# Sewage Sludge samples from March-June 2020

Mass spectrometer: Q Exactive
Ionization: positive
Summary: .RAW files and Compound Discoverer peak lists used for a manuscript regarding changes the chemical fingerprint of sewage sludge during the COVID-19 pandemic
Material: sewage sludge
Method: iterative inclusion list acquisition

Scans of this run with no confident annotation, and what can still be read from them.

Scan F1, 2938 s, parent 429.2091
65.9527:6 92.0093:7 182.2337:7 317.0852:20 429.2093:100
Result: Likely formula C20H38O4S2 ([M+Na]+, ion C20H38NaO4S2+). Another ion of the same compound would help confirm this. (p = 0.83)

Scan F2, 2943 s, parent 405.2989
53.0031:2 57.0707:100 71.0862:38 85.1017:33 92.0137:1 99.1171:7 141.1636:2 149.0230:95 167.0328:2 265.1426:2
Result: Fragment formulas: 149.0230 C8H5O3+, 71.0862 C5H11+, 57.0707 C4H9+. Likely formula C25H40O4 ([M+H]+, ion C25H41O4+). Likely class: Benzene and substituted derivatives. (p = 0.98).
Chance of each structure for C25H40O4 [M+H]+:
  1-O-heptyl 2-O-(8-methylnonyl) benzene-1,2-dicarboxylate, CCCCCCCOC(=O)c1ccccc1C(=O)OCCCCCCCC(C)C, p=0.20
  CC(C)CCCCCCCOC(=O)c1ccccc1C(=O)OCCCCC(C)C (in silico), p=0.10
  CC(C)CCCCCCOC(=O)c1ccccc1C(=O)OCCCCCC(C)C, p=0.05
  CCCCCCCCCCOC(=O)c1ccccc1C(=O)OC(C(C)C)C(C)C, p=0.04
  not listed, p=0.61

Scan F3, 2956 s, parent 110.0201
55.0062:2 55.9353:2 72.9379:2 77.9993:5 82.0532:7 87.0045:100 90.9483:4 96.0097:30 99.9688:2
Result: Probably not a sample metabolite as such: magnesium adduct ion, MgC2H4N3O+. (p = 0.92)

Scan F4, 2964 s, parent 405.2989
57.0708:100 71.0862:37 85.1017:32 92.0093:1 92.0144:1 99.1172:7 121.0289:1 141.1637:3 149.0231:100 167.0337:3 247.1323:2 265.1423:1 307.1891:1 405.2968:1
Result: Peaks explained: 149.0231 C8H5O3+, 57.0708 C4H9+. Likely formula C25H40O4 ([M+H]+, ion C25H41O4+). Likely class: Benzene and substituted derivatives. (p = 0.98).
Chance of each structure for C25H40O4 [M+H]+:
  1-O-heptyl 2-O-(8-methylnonyl) benzene-1,2-dicarboxylate, CCCCCCCOC(=O)c1ccccc1C(=O)OCCCCCCCC(C)C, p=0.20
  CC(C)CCCCCCCOC(=O)c1ccccc1C(=O)OCCCCC(C)C (in silico), p=0.10
  CC(C)CCCCCCOC(=O)c1ccccc1C(=O)OCCCCCC(C)C, p=0.05
  CCCCCCCCCCOC(=O)c1ccccc1C(=O)OC(C(C)C)C(C)C, p=0.04
  not listed, p=0.61

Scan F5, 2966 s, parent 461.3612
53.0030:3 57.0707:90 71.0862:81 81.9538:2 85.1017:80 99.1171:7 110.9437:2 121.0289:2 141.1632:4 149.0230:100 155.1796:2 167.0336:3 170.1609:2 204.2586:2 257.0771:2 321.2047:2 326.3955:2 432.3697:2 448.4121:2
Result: Main product ions: 149.0230 C8H5O3+, 57.0707 C4H9+. [M+H]+ of C29H48O4; a weak lead is CC(C)CCCCCCCCOC(=O)c1ccccc1C(=O)OCCCCCCCC(C)C or something close to it. Likely class: Benzene and substituted derivatives. (p = 0.51).
Chance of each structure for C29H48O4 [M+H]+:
  CC(C)CCCCCCCCOC(=O)c1ccccc1C(=O)OCCCCCCCC(C)C, p=0.16
  1-O-decyl 2-O-undecyl benzene-1,2-dicarboxylate, CCCCCCCCCCCOC(=O)c1ccccc1C(=O)OCCCCCCCCCC, p=0.08
  CC(C)CCCCCCCCCCOC(=O)c1ccccc1C(=O)OCCCCCC(C)C, p=0.05
  1-O-decyl 2-O-(9-methyldecyl) benzene-1,2-dicarboxylate, CCCCCCCCCCOC(=O)c1ccccc1C(=O)OCCCCCCCCC(C)C, p=0.04
  2-O-(8-methylnonyl) 1-O-undecyl benzene-1,2-dicarboxylate, CCCCCCCCCCCOC(=O)c1ccccc1C(=O)OCCCCCCCC(C)C, p=0.03
  not listed, p=0.64

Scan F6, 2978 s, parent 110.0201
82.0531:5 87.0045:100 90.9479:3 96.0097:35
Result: Probably not a sample metabolite as such: magnesium adduct ion, MgC2H4N3O+. (p = 0.92)

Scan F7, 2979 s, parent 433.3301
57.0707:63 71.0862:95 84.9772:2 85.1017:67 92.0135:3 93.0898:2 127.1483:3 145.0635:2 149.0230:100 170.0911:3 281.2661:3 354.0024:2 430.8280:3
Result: Peaks explained: 149.0230 C8H5O3+, 71.0862 C5H11+. Likely formula C27H44O4 ([M+H]+, ion C27H45O4+). Likely class: Benzene and substituted derivatives. (p = 0.92).
Chance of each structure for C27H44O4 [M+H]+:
  CC(C)CCCCCCCOC(=O)c1ccccc1C(=O)OCCCCCCC(C)C, p=0.14
  2-O-decyl 1-O-nonyl benzene-1,2-dicarboxylate, CCCCCCCCCCOC(=O)c1ccccc1C(=O)OCCCCCCCCC, p=0.09
  not listed, p=0.77

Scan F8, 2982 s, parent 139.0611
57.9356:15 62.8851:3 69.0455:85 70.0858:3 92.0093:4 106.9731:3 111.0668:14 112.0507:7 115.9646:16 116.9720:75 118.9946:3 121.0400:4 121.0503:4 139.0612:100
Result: Losses from the precursor: CO to 111.0668. Fragments with one fitting formula: 112.0507 C4H6N3O+, 111.0668 C4H7N4+. No formula scored well. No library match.

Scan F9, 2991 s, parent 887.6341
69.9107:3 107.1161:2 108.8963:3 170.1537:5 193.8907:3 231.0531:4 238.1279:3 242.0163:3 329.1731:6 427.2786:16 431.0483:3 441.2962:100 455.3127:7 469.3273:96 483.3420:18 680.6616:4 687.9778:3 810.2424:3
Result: The ion is C54H88NaO8+. Another ion of the same compound would help confirm this.

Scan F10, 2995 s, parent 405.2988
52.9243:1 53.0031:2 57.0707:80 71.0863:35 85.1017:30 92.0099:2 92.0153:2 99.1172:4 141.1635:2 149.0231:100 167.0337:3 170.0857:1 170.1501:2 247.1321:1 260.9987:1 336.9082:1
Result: Fragment formulas: 149.0231 C8H5O3+, 85.1017 C6H13+, 71.0863 C5H11+, 57.0707 C4H9+. Likely formula C25H40O4 ([M+H]+, ion C25H41O4+). Likely class: Benzene and substituted derivatives. (p = 0.98).
Chance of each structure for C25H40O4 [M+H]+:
  1-O-heptyl 2-O-(8-methylnonyl) benzene-1,2-dicarboxylate, CCCCCCCOC(=O)c1ccccc1C(=O)OCCCCCCCC(C)C, p=0.20
  CC(C)CCCCCCCOC(=O)c1ccccc1C(=O)OCCCCC(C)C (in silico), p=0.10
  CC(C)CCCCCCOC(=O)c1ccccc1C(=O)OCCCCCC(C)C, p=0.05
  CCCCCCCCCCOC(=O)c1ccccc1C(=O)OC(C(C)C)C(C)C, p=0.04
  not listed, p=0.61

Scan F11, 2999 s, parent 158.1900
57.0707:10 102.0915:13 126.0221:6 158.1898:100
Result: The ion is C10H24N+.

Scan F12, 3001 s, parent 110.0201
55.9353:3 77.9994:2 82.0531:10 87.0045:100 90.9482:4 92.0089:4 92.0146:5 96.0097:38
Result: Probably not a sample metabolite as such: magnesium adduct ion, MgC2H4N3O+. (p = 0.92)

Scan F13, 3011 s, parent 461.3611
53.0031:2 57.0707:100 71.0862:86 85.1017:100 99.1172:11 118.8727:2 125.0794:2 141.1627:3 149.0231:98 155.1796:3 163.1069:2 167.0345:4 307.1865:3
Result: [M+H]+ of C29H48O4; a weak lead is CC(C)CCCCCCCCOC(=O)c1ccccc1C(=O)OCCCCCCCC(C)C or something close to it. Likely class: Benzene and substituted derivatives. (p = 0.51).
Chance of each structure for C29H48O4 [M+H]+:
  CC(C)CCCCCCCCOC(=O)c1ccccc1C(=O)OCCCCCCCC(C)C, p=0.16
  1-O-decyl 2-O-undecyl benzene-1,2-dicarboxylate, CCCCCCCCCCCOC(=O)c1ccccc1C(=O)OCCCCCCCCCC, p=0.08
  CC(C)CCCCCCCCCCOC(=O)c1ccccc1C(=O)OCCCCCC(C)C, p=0.05
  1-O-decyl 2-O-(9-methyldecyl) benzene-1,2-dicarboxylate, CCCCCCCCCCOC(=O)c1ccccc1C(=O)OCCCCCCCCC(C)C, p=0.04
  2-O-(8-methylnonyl) 1-O-undecyl benzene-1,2-dicarboxylate, CCCCCCCCCCCOC(=O)c1ccccc1C(=O)OCCCCCCCC(C)C, p=0.03
  not listed, p=0.64

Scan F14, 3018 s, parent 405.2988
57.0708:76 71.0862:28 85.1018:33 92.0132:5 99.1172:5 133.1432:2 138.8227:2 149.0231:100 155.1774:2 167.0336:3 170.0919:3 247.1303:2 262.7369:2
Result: Fragment formulas: 149.0231 C8H5O3+, 57.0708 C4H9+. Likely formula C25H40O4 ([M+H]+, ion C25H41O4+). Likely class: Benzene and substituted derivatives. (p = 0.98).
Chance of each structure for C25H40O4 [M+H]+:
  1-O-heptyl 2-O-(8-methylnonyl) benzene-1,2-dicarboxylate, CCCCCCCOC(=O)c1ccccc1C(=O)OCCCCCCCC(C)C, p=0.20
  CC(C)CCCCCCCOC(=O)c1ccccc1C(=O)OCCCCC(C)C (in silico), p=0.10
  CC(C)CCCCCCOC(=O)c1ccccc1C(=O)OCCCCCC(C)C, p=0.05
  CCCCCCCCCCOC(=O)c1ccccc1C(=O)OC(C(C)C)C(C)C, p=0.04
  not listed, p=0.61

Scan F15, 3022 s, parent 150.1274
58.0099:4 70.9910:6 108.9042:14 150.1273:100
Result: Tentative composition C10H16N+.

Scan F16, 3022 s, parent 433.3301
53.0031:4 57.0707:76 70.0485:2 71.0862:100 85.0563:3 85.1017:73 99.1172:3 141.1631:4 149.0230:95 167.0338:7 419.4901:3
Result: Fragment formulas: 149.0230 C8H5O3+, 85.1017 C6H13+, 71.0862 C5H11+, 57.0707 C4H9+. Likely formula C27H44O4 ([M+H]+, ion C27H45O4+). Likely class: Benzene and substituted derivatives. (p = 0.92).
Chance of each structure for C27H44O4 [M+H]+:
  CC(C)CCCCCCCOC(=O)c1ccccc1C(=O)OCCCCCCC(C)C, p=0.14
  2-O-decyl 1-O-nonyl benzene-1,2-dicarboxylate, CCCCCCCCCCOC(=O)c1ccccc1C(=O)OCCCCCCCCC, p=0.09
  not listed, p=0.77
